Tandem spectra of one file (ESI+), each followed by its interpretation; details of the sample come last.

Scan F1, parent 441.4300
95.0856 100 C7H11+
81.0702 85 C6H9+
111.0442 77
109.1013 62 C8H13+
97.1013 58 C7H13+
57.0704 57 C4H9+
83.0857 52 C6H11+
123.1168 48 C9H15+
69.0703 46 C5H9+
87.0442 45 C4H7O2+
71.0859 43 C5H11+
121.1012 39
340.3217 37
67.0546 31 C5H7+
111.1169 30 C8H15+
283.2638 29 C18H35O2+
85.0650 28 C5H9O+
85.1014 27 C6H13+
Assignment: Ion C28H57O3+, likely [M+H]+ of C28H56O3; structure open. Elutes at 378 s.

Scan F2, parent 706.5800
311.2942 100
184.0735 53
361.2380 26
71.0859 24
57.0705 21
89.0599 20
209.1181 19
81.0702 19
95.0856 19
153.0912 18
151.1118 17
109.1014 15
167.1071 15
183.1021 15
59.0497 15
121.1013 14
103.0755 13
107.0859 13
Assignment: Fragments with one fitting formula: 109.1014 C8H13+, 107.0859 C8H11+, 95.0856 C7H11+, 89.0599 C4H9O2+, 81.0702 C6H9+, 71.0859 C5H11+, 59.0497 C3H7O+, 57.0705 C4H9+. Often a marker: 89.0599 (polyethylene glycol unit); isomers are possible. Elutes at 416 s.

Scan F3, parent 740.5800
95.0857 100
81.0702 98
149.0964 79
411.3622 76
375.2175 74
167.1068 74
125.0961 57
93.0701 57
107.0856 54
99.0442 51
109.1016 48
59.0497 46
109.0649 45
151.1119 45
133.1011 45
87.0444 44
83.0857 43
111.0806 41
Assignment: Tentative formulas, best first: C46H78NO6+ (100% of fragment height). Fragments with one fitting formula: 149.0964 C10H13O+, 111.0806 C7H11O+, 109.1016 C8H13+, 107.0856 C8H11+, 99.0442 C5H7O2+, 95.0857 C7H11+, 93.0701 C7H9+, 87.0444 C4H7O2+, 83.0857 C6H11+, 81.0702 C6H9+, 59.0497 C3H7O+. Elutes at 421 s.

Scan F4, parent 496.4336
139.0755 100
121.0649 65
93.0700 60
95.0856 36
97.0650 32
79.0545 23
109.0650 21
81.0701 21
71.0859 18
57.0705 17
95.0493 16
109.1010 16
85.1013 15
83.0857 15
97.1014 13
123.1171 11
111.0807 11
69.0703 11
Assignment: Tentative formulas, best first: C30H58NO4+ (100% of fragment height). Under C30H58NO4+: fragments: 139.0755 C8H11O2+, 123.1171 C9H15+, 121.0649 C8H9O+, 111.0807 C7H11O+, 109.1010 C8H13+, 109.0650 C7H9O+, 97.1014 C7H13+, 97.0650 C6H9O+, 95.0856 C7H11+, 95.0493 C6H7O+, 93.0700 C7H9+, 85.1013 C6H13+, 83.0857 C6H11+, 81.0701 C6H9+, 79.0545 C6H7+, 71.0859 C5H11+, 69.0703 C5H9+, 57.0705 C4H9+. Elutes at 428 s.

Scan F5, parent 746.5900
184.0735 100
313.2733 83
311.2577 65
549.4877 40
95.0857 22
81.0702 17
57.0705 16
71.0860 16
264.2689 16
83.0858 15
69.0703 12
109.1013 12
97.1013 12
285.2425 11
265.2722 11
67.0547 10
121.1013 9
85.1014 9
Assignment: Fragments with one fitting formula: 109.1013 C8H13+, 97.1013 C7H13+, 95.0857 C7H11+, 85.1014 C6H13+, 83.0858 C6H11+, 81.0702 C6H9+, 71.0860 C5H11+, 69.0703 C5H9+, 67.0547 C5H7+, 57.0705 C4H9+. Elutes at 431 s.

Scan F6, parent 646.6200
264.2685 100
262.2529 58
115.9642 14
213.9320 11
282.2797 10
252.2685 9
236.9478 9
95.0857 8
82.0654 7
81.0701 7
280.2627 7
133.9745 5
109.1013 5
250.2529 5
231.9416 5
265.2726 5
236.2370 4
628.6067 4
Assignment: Fragments with one fitting formula: 109.1013 C8H13+, 95.0857 C7H11+, 82.0654 C5H8N+, 81.0701 C6H9+. Elutes at 432 s.

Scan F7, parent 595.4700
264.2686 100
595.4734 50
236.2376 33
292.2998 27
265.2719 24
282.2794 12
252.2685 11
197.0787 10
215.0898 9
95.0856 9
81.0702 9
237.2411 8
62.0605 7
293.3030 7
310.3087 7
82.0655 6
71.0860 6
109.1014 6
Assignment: Fragments with one fitting formula: 109.1014 C8H13+, 95.0856 C7H11+, 82.0655 C5H8N+, 81.0702 C6H9+, 71.0860 C5H11+, 62.0605 C2H8NO+. Elutes at 445 s.

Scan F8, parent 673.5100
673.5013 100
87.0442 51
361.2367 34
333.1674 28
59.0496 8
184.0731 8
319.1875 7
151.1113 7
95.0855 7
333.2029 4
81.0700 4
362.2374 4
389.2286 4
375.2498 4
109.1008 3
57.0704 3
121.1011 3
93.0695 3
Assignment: Fragments with one fitting formula: 109.1008 C8H13+, 95.0855 C7H11+, 93.0695 C7H9+, 87.0442 C4H7O2+, 81.0700 C6H9+, 59.0496 C3H7O+, 57.0704 C4H9+. Elutes at 459 s.

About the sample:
Source: Homo sapiens
Acquired on: Q Exactive
This injection: extract: ethanol-water (9:1); clinical group: healthy; method: C18 positive ESI, Q Exactive; material: vagina
Study: Amerindians UrbanizationGradient
